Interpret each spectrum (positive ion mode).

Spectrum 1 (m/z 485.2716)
155.0816 100 = C7H11N2O2+ / 329.1820 78 = C14H25N4O5+ loss of C7H12N2O2 / 254.1502 30 = C12H20N3O3+ / 129.1023 29 = C6H13N2O+ / 157.0962 24 / 70.0650 19 = C4H8N+ / 226.1545 18 = C11H20N3O2+ / 175.1078 17 = C7H15N2O3+ / 330.1864 16 / 116.0705 15 = C5H10NO2+ / 127.0854 13 / 232.1284 13 = C9H18N3O4+ / 86.0964 11 = C5H12N+ / 212.1034 9 = C9H14N3O3+ / 255.1526 9 / 156.0844 8 / 271.1399 7 = C11H19N4O4+ / 173.0926 6 = C7H13N2O3+
What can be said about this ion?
Likely formula C21H36N6O7 ([M+H]+, ion C21H37N6O7+). (p = 0.80). RT = 2.7 min

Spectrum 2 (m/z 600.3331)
345.1773 100 = C14H25N4O6+ / 171.0759 62 = C7H11N2O3+ / 270.1432 32 / 143.0819 19 = C6H11N2O2+ / 157.0969 18 = C7H13N2O2+ / 346.1780 16 / 175.1077 15 = C7H15N2O3+ / 129.1019 14 = C6H13N2O+ / 173.0926 14 = C7H13N2O3+ / 242.1509 14 = C11H20N3O3+ / 147.0770 13 = C5H11N2O3+ / 189.0885 11 = C8H9N6+ / 70.0655 11 = C4H8N+ / 414.2379 10 = C23H32N3O4+ loss of C3H14N4O5 / 155.0819 10 = C7H11N2O2+ / 285.1202 10 = C11H17N4O5+ / 86.0610 10 = C4H8NO+ / 153.1011 9
Identity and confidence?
Likely formula C26H45N7O9 ([M+H]+, ion C26H46N7O9+). (p = 0.76). RT = 3.0 min

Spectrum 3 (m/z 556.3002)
401.2035 100 = C17H29N4O7+ loss of C8H13NO2 / 213.1231 64 = C10H17N2O3+ / 283.1774 48 = C13H23N4O3+ / 213.0872 40 = C9H13N2O4+ / 155.0815 38 = C7H11N2O2+ / 173.0923 34 = C7H13N2O3+ / 329.1802 33 = C13H29O9+ / 115.0873 30 = C5H11N2O+ / 70.0657 28 = C4H8N+ / 226.1543 24 = C11H20N3O2+ / 244.1281 24 = C10H18N3O4+ / 209.0940 23 = C13H11N3+• / 129.1029 23 = C6H13N2O+ / 304.1482 23 / 171.0758 22 = C7H11N2O3+ / 147.0765 22 = C5H11N2O3+ / 212.1022 22 = C9H14N3O3+ / 326.1718 22 = C15H24N3O5+
Identity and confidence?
Likely formula C25H41N5O9 ([M+H]+, ion C25H42N5O9+). A better scan would help confirm this. (p = 0.84). RT = 2.9 min.
Ranked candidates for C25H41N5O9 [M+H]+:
CC(=O)NC(C(=O)NC(C(=O)NC(C(=O)N1CCCC1C(=O)N1CCCC1C(=O)O)C(C)C)C(C)O)C(C)O (in silico), p=17%
none of these, p=83%

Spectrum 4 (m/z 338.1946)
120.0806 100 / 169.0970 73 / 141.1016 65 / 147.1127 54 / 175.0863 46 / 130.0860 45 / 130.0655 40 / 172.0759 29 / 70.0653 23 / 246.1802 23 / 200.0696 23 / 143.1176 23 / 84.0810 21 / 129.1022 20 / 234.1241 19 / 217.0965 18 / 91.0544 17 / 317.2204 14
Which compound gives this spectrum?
Tentative composition C16H29NNaO5+. Another ion of the same compound would help confirm this. RT = 2.8 min

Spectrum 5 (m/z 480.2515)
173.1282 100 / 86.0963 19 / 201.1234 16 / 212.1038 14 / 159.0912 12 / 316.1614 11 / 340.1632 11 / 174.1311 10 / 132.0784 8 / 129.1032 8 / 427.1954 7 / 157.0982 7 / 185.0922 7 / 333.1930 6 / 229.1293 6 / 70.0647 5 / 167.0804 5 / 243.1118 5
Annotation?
Fragments with one fitting formula: 159.0912 C10H11N2+, 86.0963 C5H12N+, 70.0647 C4H8N+. Often a marker: 86.0963 (leucine or isoleucine immonium); isomers are possible. RT = 3.0 min

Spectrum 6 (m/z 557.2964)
401.2024 100 = C17H29N4O7+ loss of C7H12N2O2 / 213.0855 40 = C7H11N5O3+• / 213.1225 32 / 402.2057 25 / 129.1024 20 = C6H13N2O+ / 201.1231 18 = C9H17N2O3+ / 326.1684 18 / 173.0913 18 = C7H13N2O3+ / 70.0644 18 = C4H8N+ / 229.1228 16 = C15H17O2+ / 86.0968 14 = C5H12N+ / 298.1749 14 / 304.1503 14 = C12H22N3O6+ / 155.0810 13 = C7H11N2O2+ / 143.0802 11 / 116.0694 11 / 147.0766 10 = C5H11N2O3+ / 199.1083 10 = C9H15N2O3+
Which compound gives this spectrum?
Likely formula C24H40N6O9 ([M+H]+, ion C24H41N6O9+). (p = 0.87). RT = 2.9 min

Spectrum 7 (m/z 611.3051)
442.2306 100 = C19H32N5O7+ loss of C8H11NO3 / 171.0769 66 = C7H11N2O3+ / 173.0928 45 = C7H13N2O3+ / 270.1440 41 = C12H20N3O4+ / 136.0760 40 = C8H10NO+ / 327.1667 37 / 242.1503 32 = C11H20N3O3+ / 143.0827 30 / 115.0868 24 = C5H11N2O+ / 129.1038 21 / 155.0806 21 = C7H11N2O2+ / 223.1075 20 = C11H15N2O3+ / 443.2345 18 / 116.0711 15 = C5H10NO2+ / 147.0774 14 = C5H11N2O3+ / 189.0880 14 / 230.1151 13 / 299.1725 13
Annotation?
Likely formula C27H42N6O10 ([M+H]+, ion C27H43N6O10+). A better scan would help confirm this. (p = 0.80). RT = 3.0 min

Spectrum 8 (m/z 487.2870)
223.0718 100 / 143.1179 44 = C7H15N2O+ / 195.0776 41 / 86.0971 34 = C5H12N+ / 116.0706 17 = C5H10NO2+ / 285.1560 16 = C12H21N4O4+ / 110.0709 16 = C5H8N3+ / 129.1017 16 = C6H13N2O+ / 70.0665 14 / 120.0813 14 = C8H10N+ / 187.1455 12 / 173.0923 12 = C7H13N2O3+ / 136.0763 11 = C8H10NO+ / 171.1131 11 = C8H15N2O2+ / 211.1813 11 = C12H23N2O+ / 228.1368 10 / 215.1406 10 / 183.1137 9 = C9H15N2O2+
Which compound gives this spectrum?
Tentative composition C21H39N6O7+. (p = 0.60). RT = 3.0 min.
Ranked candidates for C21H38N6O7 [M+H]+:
CCC(C)C(NC(=O)CNC(=O)C(NC(=O)C(C)N)C(C)C)C(=O)NCC(=O)NC(C)C(=O)O, p=40%
none of these, p=60%

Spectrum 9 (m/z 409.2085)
200.1396 100 = C9H18N3O2+ / 155.1180 58 = C8H15N2O+ / 183.1132 46 = C9H15N2O2+ / 86.0966 39 = C5H12N+ / 141.1024 32 = C7H13N2O+ / 136.0760 28 = C8H10NO+ / 165.0547 18 = C9H9O3+ / 182.0816 17 = C9H12NO3+ / 138.0911 13 = C8H12NO+ / 166.0872 11 = C9H12NO2+ / 201.1419 9 / 211.1080 7 = C10H15N2O3+ loss of C9H14N2O3 / 184.1158 7 / 333.1431 6 = C17H21N2O5+ loss of C2H8N2O / 156.1201 5 / 113.1071 5 = C6H13N2+ / 120.0802 5 = C8H10N+ / 87.0555 5 = C3H7N2O+
Annotation?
[M+H]+ of C19H28N4O6; a weak lead is Asn-Leu-Tyr, CC(C)CC(NC(=O)C(N)CC(N)=O)C(=O)NC(Cc1ccc(O)cc1)C(=O)O or something close to it. Likely class: Polypeptides. (p = 0.52). RT = 2.7 min.
Ranked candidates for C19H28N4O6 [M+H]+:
Asn-Leu-Tyr, CC(C)CC(NC(=O)C(N)CC(N)=O)C(=O)NC(Cc1ccc(O)cc1)C(=O)O, p=42%
Asn-Ile-Tyr, CCC(C)C(NC(=O)C(N)CC(N)=O)C(=O)NC(Cc1ccc(O)cc1)C(=O)O, p=10%
none of these, p=48%

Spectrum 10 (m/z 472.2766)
187.1084 100 = C8H15N2O3+ / 129.1030 76 = C6H13N2O+ / 116.0706 61 = C5H10NO2+ / 157.0975 58 = C7H13N2O2+ / 159.1127 51 = C7H15N2O2+ / 86.0963 49 = C5H12N+ / 214.1190 44 = C9H16N3O3+ / 171.1134 41 = C8H15N2O2+ / 72.0812 35 = C4H10N+ / 175.1067 27 / 256.1682 26 / 143.1197 25 / 70.0651 25 = C4H8N+ / 201.1228 23 = C9H17N2O3+ / 173.0936 23 / 232.1288 23 = C9H18N3O4+ / 155.0823 20 = C7H11N2O2+ / 147.0766 20 = C5H11N2O3+
Which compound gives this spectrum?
Likely formula C21H37N5O7 ([M+H]+, ion C21H38N5O7+). Likely class: Polypeptides. A better scan would help confirm this. (p = 0.88). RT = 2.7 min

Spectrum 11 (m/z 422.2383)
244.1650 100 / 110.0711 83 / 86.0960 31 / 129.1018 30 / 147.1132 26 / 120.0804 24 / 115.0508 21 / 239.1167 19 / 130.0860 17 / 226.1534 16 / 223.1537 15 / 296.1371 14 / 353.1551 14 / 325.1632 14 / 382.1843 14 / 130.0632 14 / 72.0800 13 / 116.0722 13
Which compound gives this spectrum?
Fragments with one fitting formula: 147.1132 C6H15N2O2+, 120.0804 C8H10N+, 110.0711 C5H8N3+, 86.0960 C5H12N+, 72.0800 C4H10N+. Often a marker: 120.0804 (phenylalanine immonium), 110.0711 (histidine immonium), 86.0960 (leucine or isoleucine immonium); isomers are possible. RT = 2.9 min

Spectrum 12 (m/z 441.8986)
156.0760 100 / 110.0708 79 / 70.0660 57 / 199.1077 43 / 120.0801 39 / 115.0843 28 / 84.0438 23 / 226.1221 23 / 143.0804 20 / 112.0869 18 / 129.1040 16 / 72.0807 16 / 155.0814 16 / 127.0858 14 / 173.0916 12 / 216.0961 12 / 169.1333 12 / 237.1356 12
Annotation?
Fragments with one fitting formula: 173.0916 C7H13N2O3+, 155.0814 C7H11N2O2+, 120.0801 C8H10N+, 112.0869 C5H10N3+, 110.0708 C5H8N3+, 84.0438 C4H6NO+, 72.0807 C4H10N+. Often a marker: 120.0801 (phenylalanine immonium), 110.0708 (histidine immonium), 84.0438 (glutamate or glutamine fragment); isomers are possible. RT = 2.8 min

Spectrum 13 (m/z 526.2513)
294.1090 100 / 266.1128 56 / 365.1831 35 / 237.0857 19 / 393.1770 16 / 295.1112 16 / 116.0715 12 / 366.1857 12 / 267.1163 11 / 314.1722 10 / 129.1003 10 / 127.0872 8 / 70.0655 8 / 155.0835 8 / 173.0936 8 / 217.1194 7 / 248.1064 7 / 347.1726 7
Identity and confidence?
Candidate ion formulas, none certain: C23H36N5O9+ 0.19. Fragments with one fitting formula: 127.0872 C6H11N2O+, 70.0655 C4H8N+. RT = 2.9 min

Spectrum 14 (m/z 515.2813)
214.1205 100 = C12H17NNaO+ / 157.0977 90 = C7H13N2O2+ / 189.0872 87 = C7H13N2O4+ / 129.1018 73 = C6H13N2O+ / 143.1181 37 = C7H15N2O+ / 299.2114 32 = C19H27N2O+ / 70.0661 25 / 173.0914 24 = C7H13N2O3+ / 86.0978 24 / 86.0600 21 = C4H8NO+ / 228.1336 19 = C10H18N3O3+ / 183.1109 18 = C7H16N2NaO2+ / 197.1652 18 = C11H21N2O+ / 115.0876 18 / 143.0804 18 / 171.0766 17 = C7H11N2O3+ / 72.0818 17 / 413.2534 17
Which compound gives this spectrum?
Tentative composition C25H40N4NaO6+. This spectrum alone may not be enough to confirm it. (p = 0.71). RT = 2.8 min

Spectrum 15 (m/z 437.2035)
195.0766 100 = C9H11N2O3+ / 223.0718 91 = C10H11N2O4+ / 116.0705 12 = C5H10NO2+ / 224.0742 12 / 196.0799 11 / 294.1444 6 = C14H20N3O4+ loss of C6H9NO3 / 133.0755 4 = C8H9N2+ / 161.0710 4 / 232.1444 3 / 122.0586 3 / 167.0836 3 / 322.1376 3 / 149.0697 3 / 166.0489 2 / 70.0658 2 / 179.0811 2 / 213.0894 2
Annotation?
Tentative composition C20H29N4O7+. (p = 0.58). RT = 2.7 min

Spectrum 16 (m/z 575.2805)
155.0805 100 = C5H9N5O+• / 129.1013 80 / 116.0715 70 = C5H10NO2+ / 173.0908 69 / 136.0755 66 = C8H10NO+ / 86.0974 65 = C5H12N+ / 481.2332 62 = C25H31N5O5+• / 143.0809 58 = C6H11N2O2+ / 214.1189 57 = C9H16N3O3+ / 143.1189 55 = C7H15N2O+ / 115.0853 54 / 147.0766 54 = C5H11N2O3+ / 70.0659 50 = C4H8N+ / 72.0815 50 = C4H10N+ / 201.1222 49 / 120.0814 45 = C8H10N+ / 509.2316 45 / 186.1272 44 = C13H16N+
Which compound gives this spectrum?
Tentative composition C27H39N6O8+. This spectrum alone may not be enough to confirm it. (p = 0.55). RT = 2.8 min.
Ranked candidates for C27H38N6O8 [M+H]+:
O=C1CCC(C(=O)NCC(=O)N2CCCC2C(=O)N2CCCC2C(=O)N2CCCC2C(=O)N2CCCC2C(=O)O)N1 (in silico), p=10%
none of these, p=90%

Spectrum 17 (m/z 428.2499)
129.1019 100 = C6H13N2O+ / 157.0974 82 = C7H13N2O2+ / 214.1181 50 = C9H16N3O3+ / 116.0701 27 = C5H10NO2+ / 285.1934 13 / 72.0812 13 = C4H10N+ / 267.1810 11 / 171.1136 8 = C8H15N2O2+ / 86.0946 8 / 158.1008 7 / 136.0752 7 = C8H10NO+ / 143.1162 6 / 211.1410 5 = C6H19N4O4+ / 130.1056 5 / 147.1156 5 / 183.1501 5 = C10H19N2O+ / 251.1386 4 = C13H19N2O3+ loss of C6H15N3O3 / 173.0918 4 = C7H13N2O3+
Annotation?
[M+H]+ of C19H33N5O6; a weak lead is CC(C)C(NC(=O)CN)C(=O)NCC(=O)NC(C(=O)N1CCCC1C(=O)O)C(C)C or something close to it. Likely class: Polypeptides. (p = 0.59). RT = 2.8 min.
Ranked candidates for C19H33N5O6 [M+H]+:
CC(C)C(NC(=O)CN)C(=O)NCC(=O)NC(C(=O)N1CCCC1C(=O)O)C(C)C, p=59%
none of these, p=41%

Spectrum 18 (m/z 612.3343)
442.2301 100 = C19H32N5O7+ loss of C8H14N2O2 / 171.0767 63 = C7H11N2O3+ / 270.1450 47 / 327.1671 41 = C14H23N4O5+ / 173.0921 31 = C7H13N2O3+ / 242.1502 30 = C11H20N3O3+ / 443.2339 22 / 440.2494 12 = C20H34N5O6+ loss of C7H12N2O3 / 116.0709 11 = C5H10NO2+ / 299.1729 10 / 143.0815 10 = C6H11N2O2+ / 412.2599 8 = C24H34N3O3+ / 271.1475 7 / 143.1180 7 = C7H15N2O+ / 188.1023 7 = C7H14N3O3+ / 272.1606 7 / 328.1708 6 / 424.2207 6
Best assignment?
Tentative composition C27H46N7O9+. (p = 0.69). RT = 3.1 min

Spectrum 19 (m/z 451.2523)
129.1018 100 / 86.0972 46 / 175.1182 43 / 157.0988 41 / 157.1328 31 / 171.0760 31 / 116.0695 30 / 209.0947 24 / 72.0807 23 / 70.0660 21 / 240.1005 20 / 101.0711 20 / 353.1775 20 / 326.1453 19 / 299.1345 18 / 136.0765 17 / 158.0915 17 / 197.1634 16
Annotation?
Fragments with one fitting formula: 171.0760 C7H11N2O3+, 136.0765 C8H10NO+, 101.0711 C4H9N2O+, 86.0972 C5H12N+, 72.0807 C4H10N+, 70.0660 C4H8N+. Often a marker: 136.0765 (tyrosine immonium), 86.0972 (leucine or isoleucine immonium), 70.0660 (proline immonium); isomers are possible. RT = 2.8 min

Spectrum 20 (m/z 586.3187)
356.2289 100 / 203.1031 96 / 116.0699 87 = C5H10NO2+ / 143.1177 76 = C7H15N2O+ / 443.2630 65 / 471.2556 55 = C20H35N6O7+ loss of C5H9NO2 / 285.1560 54 = C12H21N4O4+ / 384.2245 49 / 414.2344 46 = C18H32N5O6+ loss of C7H12N2O3 / 271.1419 44 / 301.1495 44 / 171.1129 41 = C8H15N2O2+ / 197.1648 41 = C11H21N2O+ / 173.0924 39 = C7H13N2O3+ / 129.1025 36 = C6H13N2O+ / 354.1780 35 = C15H24N5O5+ / 187.1084 35 = C8H15N2O3+ / 155.0825 35 = C7H11N2O2+
What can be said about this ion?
Likely formula C25H43N7O9 ([M+H]+, ion C25H44N7O9+). (p = 0.76). RT = 3.0 min

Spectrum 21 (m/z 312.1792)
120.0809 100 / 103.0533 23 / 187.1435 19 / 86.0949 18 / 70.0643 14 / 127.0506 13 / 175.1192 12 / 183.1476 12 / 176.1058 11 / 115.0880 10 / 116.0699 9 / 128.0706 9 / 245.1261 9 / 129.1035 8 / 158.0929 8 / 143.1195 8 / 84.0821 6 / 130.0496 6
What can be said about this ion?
Fragments with one fitting formula: 130.0496 C5H8NO3+, 128.0706 C6H10NO2+, 120.0809 C8H10N+, 116.0699 C5H10NO2+, 70.0643 C4H8N+. Often a marker: 120.0809 (phenylalanine immonium); isomers are possible. RT = 2.8 min

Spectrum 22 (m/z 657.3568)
345.1775 100 / 171.0766 32 = C7H11N2O3+ / 214.1187 30 = C9H16N3O3+ / 270.1452 26 / 129.1024 24 = C6H13N2O+ / 285.1928 19 = C13H25N4O3+ / 346.1800 18 / 157.0977 16 = C7H13N2O2+ / 242.1493 11 = C11H20N3O3+ / 143.0819 9 = C6H11N2O2+ / 313.1878 8 / 657.3555 8 = C28H49N8O10+ (precursor) / 175.1075 7 = C7H15N2O3+ / 327.1668 6 / 86.0608 5 = C4H8NO+ / 232.1298 5 / 582.3264 5 = C26H44N7O8+ loss of C2H5NO2 / 72.0810 4
Identity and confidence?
Tentative composition C28H49N8O10+. (p = 0.66). RT = 3.0 min

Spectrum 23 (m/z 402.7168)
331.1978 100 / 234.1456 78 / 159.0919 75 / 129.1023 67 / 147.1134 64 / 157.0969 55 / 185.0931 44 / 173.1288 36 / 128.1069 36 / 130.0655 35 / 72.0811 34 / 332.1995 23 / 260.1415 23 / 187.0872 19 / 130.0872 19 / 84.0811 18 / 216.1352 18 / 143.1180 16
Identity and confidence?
Fragments with one fitting formula: 173.1288 C8H17N2O2+, 159.0919 C10H11N2+, 143.1180 C7H15N2O+, 130.0655 C9H8N+, 129.1023 C6H13N2O+, 84.0811 C5H10N+, 72.0811 C4H10N+. Often a marker: 159.0919 (tryptophan immonium), 130.0655 (indole methylene), 84.0811 (lysine or pipecolate immonium); isomers are possible. RT = 2.7 min

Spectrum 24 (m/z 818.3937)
818.3924 100 = C38H56N7O13+ (precursor) / 558.2786 62 / 233.1275 31 / 261.1237 24 = C14H17N2O3+ / 655.3304 23 / 559.2800 18 / 136.0760 15 = C8H10NO+ / 231.1331 13 = C10H19N2O4+ / 328.1505 10 / 656.3259 10 / 374.1701 9 = C19H24N3O5+ / 588.2680 7 / 425.2088 7 / 558.2214 4 = C26H32N5O9+ / 70.0655 4 = C4H8N+ / 445.2314 4 / 332.1797 4 / 227.1048 4 = C11H11N6+
Identity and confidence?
Tentative composition C38H56N7O13+. (p = 0.64). RT = 2.7 min

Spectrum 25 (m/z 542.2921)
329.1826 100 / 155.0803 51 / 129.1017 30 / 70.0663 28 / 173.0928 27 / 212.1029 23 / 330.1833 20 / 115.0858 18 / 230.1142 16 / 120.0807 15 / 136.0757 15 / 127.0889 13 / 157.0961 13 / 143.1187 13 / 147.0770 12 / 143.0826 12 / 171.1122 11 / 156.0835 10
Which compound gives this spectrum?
Fragments with one fitting formula: 143.1187 C7H15N2O+, 136.0757 C8H10NO+, 120.0807 C8H10N+. Often a marker: 120.0807 (phenylalanine immonium); isomers are possible. RT = 2.8 min

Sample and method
Species: Acinonyx jubatus
Acquired on: maXis
Method: C18 positive ESI maXis
Time: DAY 60
Health: healthy
Material: feces
Data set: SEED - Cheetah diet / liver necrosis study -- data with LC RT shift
